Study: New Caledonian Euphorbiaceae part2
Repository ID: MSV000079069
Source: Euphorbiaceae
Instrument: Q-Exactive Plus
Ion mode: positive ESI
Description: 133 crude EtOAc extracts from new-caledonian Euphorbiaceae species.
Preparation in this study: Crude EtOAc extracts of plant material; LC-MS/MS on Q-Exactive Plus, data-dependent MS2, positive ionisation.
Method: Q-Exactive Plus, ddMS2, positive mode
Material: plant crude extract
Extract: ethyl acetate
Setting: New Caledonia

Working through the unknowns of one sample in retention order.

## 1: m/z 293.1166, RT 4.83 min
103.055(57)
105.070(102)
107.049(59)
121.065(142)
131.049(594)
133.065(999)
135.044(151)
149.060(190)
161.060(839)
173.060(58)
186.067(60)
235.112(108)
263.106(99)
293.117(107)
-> Fragments with one fitting formula: 121.065 C8H9O+, 107.049 C7H7O+, 105.070 C8H9+, 103.055 C8H7+.

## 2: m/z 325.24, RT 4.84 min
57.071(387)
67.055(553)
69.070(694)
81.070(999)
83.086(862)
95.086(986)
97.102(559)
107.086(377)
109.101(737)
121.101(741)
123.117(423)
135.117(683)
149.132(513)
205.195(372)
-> Fragments with one fitting formula: 109.101 C8H13+, 107.086 C8H11+, 97.102 C7H13+, 95.086 C7H11+, 83.086 C6H11+, 81.070 C6H9+, 69.070 C5H9+, 67.055 C5H7+, 57.071 C4H9+.

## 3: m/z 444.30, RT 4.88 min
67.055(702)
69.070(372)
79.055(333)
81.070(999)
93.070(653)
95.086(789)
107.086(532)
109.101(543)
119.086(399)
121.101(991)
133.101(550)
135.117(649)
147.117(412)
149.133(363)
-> Fragments with one fitting formula: 119.086 C9H11+, 109.101 C8H13+, 107.086 C8H11+, 95.086 C7H11+, 93.070 C7H9+, 81.070 C6H9+, 79.055 C6H7+, 69.070 C5H9+, 67.055 C5H7+.

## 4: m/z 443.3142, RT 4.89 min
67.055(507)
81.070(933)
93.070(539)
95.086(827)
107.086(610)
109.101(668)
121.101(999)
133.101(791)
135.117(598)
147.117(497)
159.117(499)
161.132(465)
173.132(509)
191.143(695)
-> Fragments with one fitting formula: 173.132 C13H17+, 109.101 C8H13+, 107.086 C8H11+, 95.086 C7H11+, 93.070 C7H9+, 81.070 C6H9+, 67.055 C5H7+.

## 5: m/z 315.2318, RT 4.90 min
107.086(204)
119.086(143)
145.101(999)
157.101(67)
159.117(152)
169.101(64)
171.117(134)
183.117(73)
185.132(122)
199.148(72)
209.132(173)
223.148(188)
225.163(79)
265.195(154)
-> Fragments with one fitting formula: 171.117 C13H15+, 169.101 C13H13+, 157.101 C12H13+, 119.086 C9H11+, 107.086 C8H11+.

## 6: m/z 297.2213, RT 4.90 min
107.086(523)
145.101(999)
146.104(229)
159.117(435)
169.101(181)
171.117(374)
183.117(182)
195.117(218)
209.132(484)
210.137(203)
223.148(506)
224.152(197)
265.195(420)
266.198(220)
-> Fragments with one fitting formula: 171.117 C13H15+, 169.101 C13H13+, 107.086 C8H11+.

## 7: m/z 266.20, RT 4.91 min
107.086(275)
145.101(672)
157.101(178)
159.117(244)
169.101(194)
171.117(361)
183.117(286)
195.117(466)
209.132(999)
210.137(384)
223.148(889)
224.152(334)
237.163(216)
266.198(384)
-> Not annotated.

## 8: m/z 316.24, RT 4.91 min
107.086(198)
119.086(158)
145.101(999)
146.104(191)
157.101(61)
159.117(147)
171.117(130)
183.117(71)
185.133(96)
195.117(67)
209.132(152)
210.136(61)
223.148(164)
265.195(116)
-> Fragments with one fitting formula: 171.117 C13H15+, 157.101 C12H13+, 119.086 C9H11+, 107.086 C8H11+.
